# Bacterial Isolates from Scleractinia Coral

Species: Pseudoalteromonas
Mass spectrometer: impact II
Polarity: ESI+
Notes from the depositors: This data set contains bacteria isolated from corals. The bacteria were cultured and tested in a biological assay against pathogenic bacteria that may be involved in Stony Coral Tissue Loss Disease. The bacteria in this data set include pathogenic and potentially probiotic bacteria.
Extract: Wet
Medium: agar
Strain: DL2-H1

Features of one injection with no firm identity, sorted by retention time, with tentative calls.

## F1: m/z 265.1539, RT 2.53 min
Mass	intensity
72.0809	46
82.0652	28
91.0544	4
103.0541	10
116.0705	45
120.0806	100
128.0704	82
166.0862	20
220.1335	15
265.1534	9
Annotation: C14H21N2O3+; most likely C14H20N2O3 as [M+H]+. No structure assigned. Class: Carboxylic acids and derivatives. Estimated probability 0.72.
Assigned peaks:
  m/z 265.1534 C14H21N2O3+ (precursor)
  m/z 220.1335 C13H18NO2+
  m/z 166.0862 C9H12NO2+
  m/z 128.0704 C6H10NO2+
  m/z 120.0806 C8H10N+
  m/z 116.0705 C5H10NO2+
  m/z 103.0541 C8H7+
  m/z 91.0544 C7H7+
  m/z 82.0652 C5H8N+
  m/z 72.0809 C4H10N+

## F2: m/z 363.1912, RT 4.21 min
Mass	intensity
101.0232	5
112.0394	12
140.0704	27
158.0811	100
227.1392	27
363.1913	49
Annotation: C19H27N2O5+; most likely C19H26N2O5 as [M+H]+. No structure assigned. Estimated probability 0.86.
Assigned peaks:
  m/z 363.1913 C19H27N2O5+ (precursor)
  m/z 227.1392 C11H19N2O3+
  m/z 158.0811 C7H12NO3+
  m/z 140.0704 C7H10NO2+
  m/z 112.0394 C5H6NO2+
  m/z 101.0232 C4H5O3+

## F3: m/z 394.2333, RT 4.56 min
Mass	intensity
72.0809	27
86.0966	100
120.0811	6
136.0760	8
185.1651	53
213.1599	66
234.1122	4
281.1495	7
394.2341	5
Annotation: Tentatively Leu-Val-Tyr, CC(C)CC(N)C(=O)NC(C(=O)NC(Cc1ccc(O)cc1)C(=O)O)C(C)C or a related isomer (C20H31N3O5, [M+H]+). Class: Polypeptides. Estimated probability 0.52.
Assigned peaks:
  m/z 394.2341 C20H32N3O5+ (precursor)
  m/z 281.1495 C14H21N2O4+
  m/z 234.1122 C13H16NO3+
  m/z 213.1599 C11H21N2O2+
  m/z 185.1651 C10H21N2O+
  m/z 136.0760 C8H10NO+
  m/z 120.0811 C8H10N+
  m/z 86.0966 C5H12N+
  m/z 72.0809 C4H10N+
Chance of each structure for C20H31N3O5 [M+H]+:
  Leu-Val-Tyr, CC(C)CC(N)C(=O)NC(C(=O)NC(Cc1ccc(O)cc1)C(=O)O)C(C)C (0.41)
  Ile-Val-Tyr, CCC(C)C(N)C(=O)NC(C(=O)NC(Cc1ccc(O)cc1)C(=O)O)C(C)C (0.12)
  something else (0.47)

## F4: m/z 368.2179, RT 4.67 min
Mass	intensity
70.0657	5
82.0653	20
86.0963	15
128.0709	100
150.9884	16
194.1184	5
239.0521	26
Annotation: By mass alone: 128.0709 C6H10NO2+, 86.0963 C5H12N+, 82.0653 C5H8N+, 70.0657 C4H8N+. Tentative formulas, best first: C18H30N3O5+, score 0.47. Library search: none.

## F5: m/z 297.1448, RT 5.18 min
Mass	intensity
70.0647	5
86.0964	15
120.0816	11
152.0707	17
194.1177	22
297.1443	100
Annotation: C14H21N2O5+; most likely C14H20N2O5 as [M+H]+. No structure assigned. Class: Carboxylic acids and derivatives. Estimated probability 0.88.
Assigned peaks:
  m/z 297.1443 C14H21N2O5+ (precursor)
  m/z 194.1177 C11H16NO2+
  m/z 152.0707 C8H10NO2+
  m/z 120.0816 C8H10N+
  m/z 86.0964 C5H12N+
  m/z 70.0647 C4H8N+

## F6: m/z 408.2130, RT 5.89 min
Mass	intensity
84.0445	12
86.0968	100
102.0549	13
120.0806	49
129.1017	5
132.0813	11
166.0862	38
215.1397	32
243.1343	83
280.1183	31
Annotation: Tentatively Ile-Glu-Phe, CCC(C)C(N)C(=O)NC(CCC(=O)O)C(=O)NC(Cc1ccccc1)C(=O)O or a related isomer (C20H29N3O6, [M+H]+). Estimated probability 0.52.
Assigned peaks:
  m/z 280.1183 C14H18NO5+
  m/z 243.1343 C11H19N2O4+
  m/z 215.1397 C10H19N2O3+
  m/z 166.0862 C9H12NO2+
  m/z 132.0813 C9H10N+
  m/z 129.1017 C6H13N2O+
  m/z 120.0806 C8H10N+
  m/z 102.0549 C4H8NO2+
  m/z 86.0968 C5H12N+
  m/z 84.0445 C4H6NO+
Chance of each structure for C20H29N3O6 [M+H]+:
  Ile-Glu-Phe, CCC(C)C(N)C(=O)NC(CCC(=O)O)C(=O)NC(Cc1ccccc1)C(=O)O (0.34)
  Leu-Glu-Phe, CC(C)CC(N)C(=O)NC(CCC(=O)O)C(=O)NC(Cc1ccccc1)C(=O)O (0.09)
  Glu-Ile-Phe, CCC(C)C(NC(=O)C(N)CCC(=O)O)C(=O)NC(Cc1ccccc1)C(=O)O (0.04)
  something else (0.53)

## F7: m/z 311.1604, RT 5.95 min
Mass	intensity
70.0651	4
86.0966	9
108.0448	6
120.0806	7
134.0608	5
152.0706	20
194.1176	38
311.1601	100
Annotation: C15H23N2O5+; most likely C15H22N2O5 as [M+H]+. No structure assigned. Class: Carboxylic acids and derivatives. Estimated probability 0.75.
Assigned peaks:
  m/z 311.1601 C15H23N2O5+ (precursor)
  m/z 194.1176 C11H16NO2+
  m/z 152.0706 C8H10NO2+
  m/z 134.0608 C8H8NO+
  m/z 120.0806 C8H10N+
  m/z 108.0448 C6H6NO+
  m/z 86.0966 C5H12N+
  m/z 70.0651 C4H8N+

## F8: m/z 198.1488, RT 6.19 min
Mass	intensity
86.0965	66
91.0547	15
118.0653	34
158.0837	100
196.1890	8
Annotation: Tentative composition C11H20NO2+. Estimated probability 0.51.
Assigned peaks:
  m/z 118.0653 C8H8N+
  m/z 91.0547 C7H7+
  m/z 86.0965 C5H12N+

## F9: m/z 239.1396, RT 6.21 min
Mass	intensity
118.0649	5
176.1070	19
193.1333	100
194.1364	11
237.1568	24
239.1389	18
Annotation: C12H19N2O3+; most likely C12H18N2O3 as [M+H]+. No structure assigned. Estimated probability 0.85.
Assigned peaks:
  m/z 239.1389 C12H19N2O3+ (precursor)
  m/z 193.1333 C11H17N2O+
  m/z 176.1070 C11H14NO+
  m/z 118.0649 C8H8N+

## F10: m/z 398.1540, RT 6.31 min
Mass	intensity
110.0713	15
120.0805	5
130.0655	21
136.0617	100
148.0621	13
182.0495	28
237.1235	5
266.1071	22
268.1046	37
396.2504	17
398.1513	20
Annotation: By mass alone: 130.0655 C9H8N+, 120.0805 C8H10N+. No confident formula. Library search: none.

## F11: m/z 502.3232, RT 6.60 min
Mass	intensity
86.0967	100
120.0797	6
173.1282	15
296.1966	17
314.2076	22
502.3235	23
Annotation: C23H44N5O7+; most likely C23H43N5O7 as [M+H]+. No structure assigned. This scan alone may not settle the call. Estimated probability 0.81.
Assigned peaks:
  m/z 502.3235 C23H44N5O7+ (precursor)
  m/z 314.2076 C15H28N3O4+
  m/z 296.1966 C15H26N3O3+
  m/z 173.1282 C8H17N2O2+
  m/z 120.0797 C8H10N+
  m/z 86.0967 C5H12N+

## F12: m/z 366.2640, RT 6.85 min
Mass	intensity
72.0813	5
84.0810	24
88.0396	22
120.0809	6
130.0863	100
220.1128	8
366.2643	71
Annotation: C21H36NO4+; most likely C21H35NO4 as [M+H]+. No structure assigned. Estimated probability 0.82.
Assigned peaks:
  m/z 366.2643 C21H36NO4+ (precursor)
  m/z 130.0863 C6H12NO2+
  m/z 120.0809 C8H10N+
  m/z 88.0396 C3H6NO2+
  m/z 84.0810 C5H10N+
  m/z 72.0813 C4H10N+

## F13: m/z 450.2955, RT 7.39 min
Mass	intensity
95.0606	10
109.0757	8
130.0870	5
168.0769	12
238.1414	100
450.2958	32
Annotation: By mass alone: 130.0870 C6H12NO2+, 109.0757 C6H9N2+, 95.0606 C5H7N2+. No confident formula. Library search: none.

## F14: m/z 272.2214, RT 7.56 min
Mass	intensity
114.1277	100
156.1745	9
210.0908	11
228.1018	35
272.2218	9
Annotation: Tentative composition C15H30NO3+. Estimated probability 0.60.
Assigned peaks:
  m/z 272.2218 C15H30NO3+ (precursor)
  m/z 156.1745 C10H22N+
  m/z 114.1277 C7H16N+

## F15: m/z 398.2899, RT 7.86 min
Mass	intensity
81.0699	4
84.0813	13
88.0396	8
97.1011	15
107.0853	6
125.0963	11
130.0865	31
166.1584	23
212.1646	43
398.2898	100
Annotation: C22H40NO5+; most likely C22H39NO5 as [M+H]+. No structure assigned. Estimated probability 0.71.
Assigned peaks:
  m/z 398.2898 C22H40NO5+ (precursor)
  m/z 212.1646 C12H22NO2+
  m/z 166.1584 C11H20N+
  m/z 130.0865 C6H12NO2+
  m/z 125.0963 C8H13O+
  m/z 107.0853 C8H11+
  m/z 97.1011 C7H13+
  m/z 88.0396 C3H6NO2+
  m/z 84.0813 C5H10N+
  m/z 81.0699 C6H9+

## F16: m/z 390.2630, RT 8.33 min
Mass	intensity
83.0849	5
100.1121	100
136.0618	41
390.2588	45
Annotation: Tentative composition C23H36NO4+. Estimated probability 0.59.
Assigned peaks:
  m/z 100.1121 C6H14N+
  m/z 83.0849 C6H11+
